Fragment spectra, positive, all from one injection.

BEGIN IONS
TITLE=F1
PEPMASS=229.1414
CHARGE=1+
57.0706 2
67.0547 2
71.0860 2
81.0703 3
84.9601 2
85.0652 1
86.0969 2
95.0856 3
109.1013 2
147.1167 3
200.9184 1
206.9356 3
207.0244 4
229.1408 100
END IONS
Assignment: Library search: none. Formula: undetermined. Fragments with one fitting formula: 86.0969 C5H12N+, 71.0860 C5H11+, 57.0706 C4H9+. Often a marker: 86.0969 (leucine or isoleucine immonium); isomers are possible. Retention time: 3.0 min.

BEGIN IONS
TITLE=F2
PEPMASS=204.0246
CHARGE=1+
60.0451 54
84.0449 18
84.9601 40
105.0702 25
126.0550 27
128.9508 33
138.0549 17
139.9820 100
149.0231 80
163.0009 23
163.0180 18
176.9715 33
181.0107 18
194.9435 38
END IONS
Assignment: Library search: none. Formula: undetermined. Retention time: 3.0 min.

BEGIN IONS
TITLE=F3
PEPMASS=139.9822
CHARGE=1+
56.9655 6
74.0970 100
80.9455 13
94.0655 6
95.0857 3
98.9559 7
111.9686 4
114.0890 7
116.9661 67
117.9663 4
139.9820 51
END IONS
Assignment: Reads as inorganic or metal-containing ion. Retention time: 3.0 min.

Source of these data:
Acquired on: Q Exactive
Method: C18 positive ESI Q Exactive Plus
Run type: standard
Dataset: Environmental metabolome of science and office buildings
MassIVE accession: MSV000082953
